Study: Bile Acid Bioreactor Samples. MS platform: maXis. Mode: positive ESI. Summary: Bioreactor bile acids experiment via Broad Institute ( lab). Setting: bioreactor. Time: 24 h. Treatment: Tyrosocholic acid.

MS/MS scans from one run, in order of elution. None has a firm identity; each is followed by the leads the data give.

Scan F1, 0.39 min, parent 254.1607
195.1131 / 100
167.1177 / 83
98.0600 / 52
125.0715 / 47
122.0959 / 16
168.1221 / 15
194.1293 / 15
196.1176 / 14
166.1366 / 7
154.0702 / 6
[M+H]+ of C11H19N5O2; a weak lead is Verpacamide A, NC(N)=NCCCC1NC(=O)C2CCCN2C1=O or something close to it.
Fragment ions: m/z 98.0600 C5H8NO+ (C6H12N4O lost) | m/z 122.0959 C8H12N+ (C3H8N4O2 lost) | m/z 125.0715 C6H9N2O+ (C5H11N3O lost) | m/z 167.1177 C9H15N2O+ (C2H5N3O lost) | m/z 194.1293 C10H16N3O+ (CH4N2O lost) | m/z 195.1131 C10H15N2O2+ (CH5N3 lost)
Structure candidates for C11H19N5O2 [M+H]+, most likely first: Verpacamide A, NC(N)=NCCCC1NC(=O)C2CCCN2C1=O (0.67) | not listed (0.33)

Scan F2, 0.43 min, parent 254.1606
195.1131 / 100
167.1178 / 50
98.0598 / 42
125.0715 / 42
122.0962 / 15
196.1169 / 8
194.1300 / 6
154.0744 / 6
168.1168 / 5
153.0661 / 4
[M+H]+ of C11H19N5O2; a weak lead is Verpacamide A, NC(N)=NCCCC1NC(=O)C2CCCN2C1=O or something close to it.
Fragment ions: m/z 98.0598 C5H8NO+ (C6H12N4O lost) | m/z 122.0962 C8H12N+ (C3H8N4O2 lost) | m/z 125.0715 C6H9N2O+ (C5H11N3O lost) | m/z 153.0661 C7H9N2O2+ (C4H11N3 lost) | m/z 167.1178 C9H15N2O+ (C2H5N3O lost) | m/z 194.1300 C10H16N3O+ (CH4N2O lost) | m/z 195.1131 C10H15N2O2+ (CH5N3 lost)
Structure candidates for C11H19N5O2 [M+H]+, most likely first: Verpacamide A, NC(N)=NCCCC1NC(=O)C2CCCN2C1=O (0.68) | not listed (0.32)

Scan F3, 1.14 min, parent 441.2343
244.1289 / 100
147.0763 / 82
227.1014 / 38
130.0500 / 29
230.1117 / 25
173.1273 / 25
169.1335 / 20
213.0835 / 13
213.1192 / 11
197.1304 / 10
C20H33N4O7+; most likely C20H32N4O7 as [M+H]+. No structure assigned.
Fragment ions: m/z 130.0500 C5H8NO3+ | m/z 147.0763 C5H11N2O3+ | m/z 169.1335 C9H17N2O+ | m/z 173.1273 C8H17N2O2+ | m/z 213.0835 C4H13N4O6+ | m/z 213.1192 C5H17N4O5+ | m/z 227.1014 C10H15N2O4+ | m/z 230.1117 C9H16N3O4+ | m/z 244.1289 C10H18N3O4+ (C10H15NO3 lost)

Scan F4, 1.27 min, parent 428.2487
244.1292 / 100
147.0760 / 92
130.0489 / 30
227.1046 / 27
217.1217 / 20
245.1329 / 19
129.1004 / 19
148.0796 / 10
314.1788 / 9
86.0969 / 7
C19H34N5O6+; most likely C19H33N5O6 as [M+H]+. No structure assigned. This scan alone may not settle the call.
Fragment ions: m/z 86.0969 C5H12N+ | m/z 130.0489 C5H8NO3+ | m/z 147.0760 C5H11N2O3+ | m/z 217.1217 C14H17O2+ | m/z 244.1292 C10H18N3O4+ (C9H16N2O2 lost) | m/z 314.1788 C13H24N5O4+ (C6H10O2 lost)
Structure candidates for C19H33N5O6 [M+H]+, most likely first: CCC(C)C(NC(=O)C(C)N)C(=O)N1CCCC1C(=O)NC(CCC(N)=O)C(=O)O (in silico) (0.11) | CC(C)CC(NC(=O)C(C)N)C(=O)N1CCCC1C(=O)NC(CCC(N)=O)C(=O)O (in silico) (0.07) | not listed (0.82)

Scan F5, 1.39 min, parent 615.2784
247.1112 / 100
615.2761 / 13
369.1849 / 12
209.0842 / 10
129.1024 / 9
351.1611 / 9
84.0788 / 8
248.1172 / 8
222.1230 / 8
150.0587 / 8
C26H43N6O9S+; most likely C26H42N6O9S as [M+H]+. No structure assigned. Likely class: Polypeptides. This scan alone may not settle the call.
Fragment ions: m/z 129.1024 C6H13N2O+ | m/z 150.0587 C5H12NO2S+ | m/z 222.1230 C11H16N3O2+ | m/z 615.2761 precursor
Structure candidates for C26H42N6O9S [M+H]+, most likely first: CSCCC(NC(=O)C1CCCN1C(=O)C(CCC(=O)O)NC(=O)C(CCCCN)NC(=O)C1CCC(=O)N1)C(=O)O (in silico) (0.18) | not listed (0.82)

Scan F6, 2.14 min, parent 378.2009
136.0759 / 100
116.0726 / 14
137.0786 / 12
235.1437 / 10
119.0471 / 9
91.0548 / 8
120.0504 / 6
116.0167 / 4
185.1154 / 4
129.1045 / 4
Likely Tyr-Val-Pro, CC(C)C(NC(=O)C(N)Cc1ccc(O)cc1)C(=O)N1CCCC1C(=O)O or a close isomer (C19H27N3O5, [M+H]+).
Fragment ions: m/z 91.0548 C7H7+ | m/z 136.0759 C8H10NO+ | m/z 235.1437 C13H19N2O2+ (C6H9NO3 lost)
Structure candidates for C19H27N3O5 [M+H]+, most likely first: Tyr-Val-Pro, CC(C)C(NC(=O)C(N)Cc1ccc(O)cc1)C(=O)N1CCCC1C(=O)O (0.77) | not listed (0.23)

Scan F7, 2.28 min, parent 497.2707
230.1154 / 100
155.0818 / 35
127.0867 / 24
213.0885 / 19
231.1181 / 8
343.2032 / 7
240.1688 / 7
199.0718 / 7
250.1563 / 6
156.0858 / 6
[M+H]+ of C22H36N6O7; a weak lead is CCC(C)C(NC(=O)C1CCCN1C(=O)CN)C(=O)N1CCCC1C(=O)NC(CC(N)=O)C(=O)O or something close to it. Likely class: Polypeptides.
Fragment ions: m/z 127.0867 C6H11N2O+ | m/z 155.0818 C7H11N2O2+ | m/z 343.2032 C20H27N2O3+ (C2H10N4O4 lost)
Structure candidates for C22H36N6O7 [M+H]+, most likely first: CCC(C)C(NC(=O)C1CCCN1C(=O)CN)C(=O)N1CCCC1C(=O)NC(CC(N)=O)C(=O)O (0.30) | CC(C)CC(NC(=O)C1CCCN1C(=O)CN)C(=O)N1CCCC1C(=O)NC(CC(N)=O)C(=O)O (in silico) (0.10) | not listed (0.60)

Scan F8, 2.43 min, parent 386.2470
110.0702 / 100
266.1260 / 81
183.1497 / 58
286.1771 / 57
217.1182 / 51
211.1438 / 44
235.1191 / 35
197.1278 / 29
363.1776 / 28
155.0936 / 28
No annotation.

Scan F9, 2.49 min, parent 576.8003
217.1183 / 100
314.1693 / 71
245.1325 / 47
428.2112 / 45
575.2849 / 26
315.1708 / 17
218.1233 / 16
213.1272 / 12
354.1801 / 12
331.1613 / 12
Not annotated.

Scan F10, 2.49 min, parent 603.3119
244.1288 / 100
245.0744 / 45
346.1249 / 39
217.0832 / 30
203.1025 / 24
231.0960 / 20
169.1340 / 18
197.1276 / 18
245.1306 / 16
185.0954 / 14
Likely CC(C)C(N)C(=O)N1CCCC1C(=O)NC(Cc1ccc(O)cc1)C(=O)N1CCCC1C(=O)NC(CCC(N)=O)C(=O)O or a close isomer (C29H42N6O8, [M+H]+).
Fragment ions: m/z 169.1340 C9H17N2O+ | m/z 185.0954 C13H13O+ | m/z 197.1276 C10H17N2O2+ | m/z 244.1288 C10H18N3O4+
Structure candidates for C29H42N6O8 [M+H]+, most likely first: CC(C)C(N)C(=O)N1CCCC1C(=O)NC(Cc1ccc(O)cc1)C(=O)N1CCCC1C(=O)NC(CCC(N)=O)C(=O)O (0.71) | not listed (0.29)

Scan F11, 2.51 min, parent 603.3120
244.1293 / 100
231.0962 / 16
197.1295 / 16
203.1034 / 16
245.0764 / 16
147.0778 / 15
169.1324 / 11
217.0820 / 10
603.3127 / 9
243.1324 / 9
Likely CC(C)C(N)C(=O)N1CCCC1C(=O)NC(Cc1ccc(O)cc1)C(=O)N1CCCC1C(=O)NC(CCC(N)=O)C(=O)O or a close isomer (C29H42N6O8, [M+H]+).
Fragment ions: m/z 147.0778 C5H11N2O3+ | m/z 169.1324 C9H17N2O+ | m/z 197.1295 C10H17N2O2+ | m/z 244.1293 C10H18N3O4+ | m/z 603.3127 precursor
Structure candidates for C29H42N6O8 [M+H]+, most likely first: CC(C)C(N)C(=O)N1CCCC1C(=O)NC(Cc1ccc(O)cc1)C(=O)N1CCCC1C(=O)NC(CCC(N)=O)C(=O)O (0.72) | not listed (0.28)

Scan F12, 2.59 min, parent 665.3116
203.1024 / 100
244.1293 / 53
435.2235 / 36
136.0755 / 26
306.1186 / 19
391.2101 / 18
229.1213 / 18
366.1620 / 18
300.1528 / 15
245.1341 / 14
C30H45N6O11+; most likely C30H44N6O11 as [M+H]+. No structure assigned. Likely class: Polypeptides.
Fragment ions: m/z 136.0755 C8H10NO+ | m/z 244.1293 C10H18N3O4+

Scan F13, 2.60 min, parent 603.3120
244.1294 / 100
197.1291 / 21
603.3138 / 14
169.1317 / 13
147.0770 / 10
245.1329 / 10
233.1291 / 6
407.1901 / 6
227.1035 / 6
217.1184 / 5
Likely CC(C)C(N)C(=O)N1CCCC1C(=O)NC(Cc1ccc(O)cc1)C(=O)N1CCCC1C(=O)NC(CCC(N)=O)C(=O)O or a close isomer (C29H42N6O8, [M+H]+).
Fragment ions: m/z 147.0770 C5H11N2O3+ | m/z 197.1291 C10H17N2O2+ | m/z 233.1291 C13H17N2O2+ | m/z 244.1294 C10H18N3O4+ | m/z 603.3138 precursor
Structure candidates for C29H42N6O8 [M+H]+, most likely first: CC(C)C(N)C(=O)N1CCCC1C(=O)NC(Cc1ccc(O)cc1)C(=O)N1CCCC1C(=O)NC(CCC(N)=O)C(=O)O (0.79) | not listed (0.21)

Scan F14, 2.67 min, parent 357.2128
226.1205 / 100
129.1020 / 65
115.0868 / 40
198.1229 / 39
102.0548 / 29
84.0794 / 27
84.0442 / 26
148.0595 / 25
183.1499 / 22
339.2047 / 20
C16H29N4O5+; most likely C16H28N4O5 as [M+H]+. No structure assigned.
Fragment ions: m/z 84.0442 C4H6NO+ | m/z 84.0794 C5H10N+ | m/z 102.0548 C4H8NO2+ | m/z 115.0868 C5H11N2O+ | m/z 129.1020 C6H13N2O+ | m/z 148.0595 C5H10NO4+ | m/z 183.1499 C10H19N2O+ (C6H10N2O4 lost) | m/z 198.1229 C9H16N3O2+ (C7H13NO3 lost) | m/z 339.2047 C16H27N4O4+ (H2O lost)
Structure candidates for C16H28N4O5 [M+H]+, most likely first: Pro-Gln-Ile, CCC(C)C(NC(=O)C(CCC(N)=O)NC(=O)C1CCCN1)C(=O)O (0.16) | not listed (0.84)

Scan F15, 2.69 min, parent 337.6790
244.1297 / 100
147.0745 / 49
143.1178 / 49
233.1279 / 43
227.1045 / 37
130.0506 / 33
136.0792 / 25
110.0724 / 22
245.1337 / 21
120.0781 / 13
Unknown.

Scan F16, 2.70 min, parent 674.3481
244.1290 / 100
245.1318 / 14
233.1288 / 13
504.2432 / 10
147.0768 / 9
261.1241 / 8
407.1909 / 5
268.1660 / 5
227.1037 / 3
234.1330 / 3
[M+H]+ of C32H47N7O9; a weak lead is CC(N)C(=O)NC(C(=O)N1CCCC1C(=O)NC(Cc1ccc(O)cc1)C(=O)N1CCCC1C(=O)NC(CCC(N)=O)C(=O)O)C(C)C or something close to it.
Fragment ions: m/z 147.0768 C5H11N2O3+ | m/z 233.1288 C13H17N2O2+ | m/z 268.1660 C13H22N3O3+
Structure candidates for C32H47N7O9 [M+H]+, most likely first: CC(N)C(=O)NC(C(=O)N1CCCC1C(=O)NC(Cc1ccc(O)cc1)C(=O)N1CCCC1C(=O)NC(CCC(N)=O)C(=O)O)C(C)C (0.50) | not listed (0.50)

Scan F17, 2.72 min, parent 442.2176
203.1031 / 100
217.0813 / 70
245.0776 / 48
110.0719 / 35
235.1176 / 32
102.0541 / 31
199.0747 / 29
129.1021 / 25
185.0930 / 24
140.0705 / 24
By mass alone: 102.0541 C4H8NO2+. Candidate ion formulas, none certain: C20H32N3O8+ (score 0.08, explains 96%).

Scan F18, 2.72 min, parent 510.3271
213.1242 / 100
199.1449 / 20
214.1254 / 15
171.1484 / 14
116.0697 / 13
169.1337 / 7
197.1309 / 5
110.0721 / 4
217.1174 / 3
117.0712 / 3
Likely CC(C)C(N)C(=O)NC(C(=O)NC(C(=O)N1CCCC1C(=O)N1CCCC1C(=O)O)C(C)C)C(C)C or a close isomer (C25H43N5O6, [M+H]+).
Fragment ions: m/z 116.0697 C5H10NO2+ | m/z 169.1337 C9H17N2O+ | m/z 171.1484 C9H19N2O+ | m/z 197.1309 C15H17+ | m/z 199.1449 C10H19N2O2+ | m/z 213.1242 C10H17N2O3+
Structure candidates for C25H43N5O6 [M+H]+, most likely first: CC(C)C(N)C(=O)NC(C(=O)NC(C(=O)N1CCCC1C(=O)N1CCCC1C(=O)O)C(C)C)C(C)C (0.74) | not listed (0.26)

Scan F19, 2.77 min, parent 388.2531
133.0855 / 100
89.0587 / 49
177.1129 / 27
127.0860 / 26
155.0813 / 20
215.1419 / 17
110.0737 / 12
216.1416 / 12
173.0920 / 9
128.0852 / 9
[M+NH4]+ of C16H34O9; best candidate, uncertain: Octaethylene glycol, OCCOCCOCCOCCOCCOCCOCCOCCO.
Fragment ions: m/z 89.0587 C4H9O2+ | m/z 133.0855 C6H13O3+ | m/z 177.1129 C8H17O4+
Structure candidates for C16H34O9 [M+NH4]+, most likely first: Octaethylene glycol, OCCOCCOCCOCCOCCOCCOCCOCCO (0.51) | not listed (0.49)

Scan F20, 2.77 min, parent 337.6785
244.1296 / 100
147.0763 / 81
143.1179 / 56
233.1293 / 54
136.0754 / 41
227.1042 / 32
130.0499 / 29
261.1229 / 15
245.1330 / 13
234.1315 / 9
Unknown.

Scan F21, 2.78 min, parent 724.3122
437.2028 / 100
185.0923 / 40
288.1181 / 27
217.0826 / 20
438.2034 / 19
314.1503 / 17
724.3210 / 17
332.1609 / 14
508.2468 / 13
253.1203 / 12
C31H46N7O13+; most likely C31H45N7O13 as [M+H]+. No structure assigned.
Fragment ions: m/z 185.0923 C8H13N2O3+ | m/z 724.3210 precursor
Structure candidates for C31H45N7O13 [M+H]+, most likely first: CC(NC(=O)C(CCC(=O)O)NC(=O)C(N)CO)C(=O)N1CCCC1C(=O)NC(CO)C(=O)NC(Cc1ccccc1)C(=O)NC(CO)C(=O)O (in silico) (0.16) | CC(NC(=O)C(CO)NC(=O)C(N)CCC(=O)O)C(=O)N1CCCC1C(=O)NC(CO)C(=O)NC(Cc1ccccc1)C(=O)NC(CO)C(=O)O (in silico) (0.04) | not listed (0.80)

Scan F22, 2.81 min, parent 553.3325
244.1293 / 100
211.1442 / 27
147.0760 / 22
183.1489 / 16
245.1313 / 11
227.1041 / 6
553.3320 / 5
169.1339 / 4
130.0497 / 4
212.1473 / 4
[M+H]+ of C26H44N6O7; a weak lead is CC(C)CC(N)C(=O)N1CCCC1C(=O)NC(C(=O)N1CCCC1C(=O)NC(CCC(N)=O)C(=O)O)C(C)C or something close to it.
Fragment ions: m/z 147.0760 C5H11N2O3+ | m/z 183.1489 C10H19N2O+ | m/z 211.1442 C11H19N2O2+ | m/z 244.1293 C10H18N3O4+ | m/z 553.3320 precursor
Structure candidates for C26H44N6O7 [M+H]+, most likely first: CC(C)CC(N)C(=O)N1CCCC1C(=O)NC(C(=O)N1CCCC1C(=O)NC(CCC(N)=O)C(=O)O)C(C)C (0.54) | CCC(C)C(N)C(=O)N1CCCC1C(=O)NC(C(=O)N1CCCC1C(=O)NC(CCC(N)=O)C(=O)O)C(C)C (in silico) (0.07) | not listed (0.39)

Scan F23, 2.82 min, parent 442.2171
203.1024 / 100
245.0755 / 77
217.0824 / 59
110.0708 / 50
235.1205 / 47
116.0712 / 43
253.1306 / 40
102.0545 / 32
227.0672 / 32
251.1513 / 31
By mass alone: 116.0712 C5H10NO2+, 102.0545 C4H8NO2+.

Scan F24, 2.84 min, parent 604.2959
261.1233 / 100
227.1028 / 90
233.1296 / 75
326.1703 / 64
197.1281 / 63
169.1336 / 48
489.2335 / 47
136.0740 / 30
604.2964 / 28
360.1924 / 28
Likely beta-casochemotide-1, CC(C)C(NC(=O)C1CCCN1C(=O)C(N)Cc1ccc(O)cc1)C(=O)NC(CCC(=O)O)C(=O)N1CCCC1C(=O)O or a close isomer (C29H41N5O9, [M+H]+).
Fragment ions: m/z 169.1336 C9H17N2O+ | m/z 197.1281 C10H17N2O2+ | m/z 227.1028 C10H15N2O4+ | m/z 261.1233 C14H17N2O3+ | m/z 489.2335 C24H33N4O7+ (C5H9NO2 lost) | m/z 604.2964 precursor
Structure candidates for C29H41N5O9 [M+H]+, most likely first: beta-casochemotide-1, CC(C)C(NC(=O)C1CCCN1C(=O)C(N)Cc1ccc(O)cc1)C(=O)NC(CCC(=O)O)C(=O)N1CCCC1C(=O)O (0.73) | not listed (0.27)

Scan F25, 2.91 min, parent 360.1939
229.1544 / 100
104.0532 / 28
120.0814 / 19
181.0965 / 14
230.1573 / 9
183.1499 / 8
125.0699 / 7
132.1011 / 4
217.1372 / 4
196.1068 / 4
C16H30N3O4S+; most likely C16H29N3O4S as [M+H]+. No structure assigned.
Fragment ions: m/z 104.0532 C4H10NS+ | m/z 120.0814 C8H10N+ | m/z 125.0699 C6H9N2O+ | m/z 132.1011 C6H14NO2+ | m/z 181.0965 C9H13N2O2+ (C7H17NO2S lost) | m/z 183.1499 C10H19N2O+ (C6H11NO3S lost) | m/z 229.1544 C11H21N2O3+ (C5H9NOS lost)
Structure candidates for C16H29N3O4S [M+H]+, most likely first: Met-Pro-Ile, CCC(C)C(NC(=O)C1CCCN1C(=O)C(N)CCSC)C(=O)O (0.26) | Met-Pro-Leu, CSCCC(N)C(=O)N1CCCC1C(=O)NC(CC(C)C)C(=O)O (0.21) | not listed (0.53)

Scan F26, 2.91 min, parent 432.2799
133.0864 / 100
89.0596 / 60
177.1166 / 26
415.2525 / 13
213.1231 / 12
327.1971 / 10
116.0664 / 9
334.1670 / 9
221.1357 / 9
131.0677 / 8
Best ion formula, uncertain: C18H42NO10+.
Fragment ions: m/z 89.0596 C4H9O2+ | m/z 133.0864 C6H13O3+ | m/z 221.1357 C10H21O5+ | m/z 327.1971 C14H31O8+ (C4H11NO2 lost) | m/z 415.2525 C18H39O10+ (NH3 lost)

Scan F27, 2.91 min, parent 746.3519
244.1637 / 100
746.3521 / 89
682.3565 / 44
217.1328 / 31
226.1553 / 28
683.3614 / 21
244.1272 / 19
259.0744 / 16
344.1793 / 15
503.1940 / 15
C35H52N7O9S+; most likely C35H51N7O9S as [M+H]+. No structure assigned. This scan alone may not settle the call.
Fragment ions: m/z 217.1328 C13H17N2O+ | m/z 226.1553 C11H20N3O2+ | m/z 244.1637 C11H22N3O3+ | m/z 746.3521 precursor
Structure candidates for C35H51N7O9S [M+H]+, most likely first: CS(=O)CCC(NC(=O)C1CCC(=O)N1)C(=O)N1CCCC1C(=O)NC(Cc1ccccc1)C(=O)N1CCCC1C(=O)NC(CCCCN)C(=O)O (in silico) (0.14) | not listed (0.86)

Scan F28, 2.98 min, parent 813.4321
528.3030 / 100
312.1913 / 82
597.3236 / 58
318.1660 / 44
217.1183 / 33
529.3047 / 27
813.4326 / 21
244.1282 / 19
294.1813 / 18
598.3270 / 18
C36H61N8O13+; most likely C36H60N8O13 as [M+H]+. No structure assigned.
Fragment ions: m/z 294.1813 C15H24N3O3+ | m/z 813.4326 precursor

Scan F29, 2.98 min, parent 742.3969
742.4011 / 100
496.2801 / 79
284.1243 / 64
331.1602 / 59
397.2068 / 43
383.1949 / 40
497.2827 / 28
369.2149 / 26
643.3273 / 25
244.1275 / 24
[M+H]+ of C33H55N7O12; a weak lead is CCC(C)C(NC(=O)C(CCC(=O)O)NC(=O)CNC(=O)C1CCCN1C(=O)C(N)C(C)C)C(=O)NC(C(=O)NC(CCC(=O)O)C(=O)O)C(C)C or something close to it.
Fragment ions: m/z 643.3273 C28H47N6O11+ (C5H9NO lost) | m/z 742.4011 precursor
Structure candidates for C33H55N7O12 [M+H]+, most likely first: CCC(C)C(NC(=O)C(CCC(=O)O)NC(=O)CNC(=O)C1CCCN1C(=O)C(N)C(C)C)C(=O)NC(C(=O)NC(CCC(=O)O)C(=O)O)C(C)C (0.29) | not listed (0.71)

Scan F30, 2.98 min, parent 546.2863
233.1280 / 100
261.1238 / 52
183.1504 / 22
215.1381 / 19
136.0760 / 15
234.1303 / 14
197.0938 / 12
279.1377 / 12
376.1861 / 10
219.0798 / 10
C27H40N5O7+; most likely C27H39N5O7 as [M+H]+. No structure assigned. This scan alone may not settle the call.
Fragment ions: m/z 136.0760 C8H10NO+ | m/z 183.1504 C10H19N2O+ | m/z 215.1381 C10H19N2O3+ | m/z 219.0798 C16H11O+ | m/z 233.1280 C13H17N2O2+ | m/z 261.1238 C14H17N2O3+ | m/z 279.1377 C19H19O2+
Structure candidates for C27H39N5O7 [M+H]+, most likely first: CC(N)C(=O)NC(C(=O)N1CCCC1C(=O)NC(Cc1ccc(O)cc1)C(=O)N1CCCC1C(=O)O)C(C)C (0.45) | not listed (0.55)
